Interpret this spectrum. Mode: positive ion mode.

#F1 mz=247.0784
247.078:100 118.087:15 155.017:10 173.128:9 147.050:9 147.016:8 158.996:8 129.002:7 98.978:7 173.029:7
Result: Unassigned. Retention 14 s.

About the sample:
Instrument: maXis
Study design: Test of swab sampling for the International Space Station project. Swabs were loaded at different dose levels and compared with transfer controls, plate blanks and pooled QC samples.
Material: swab
Dataset: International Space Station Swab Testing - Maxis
Keywords: International Space Station, ISS, Swabs, Test
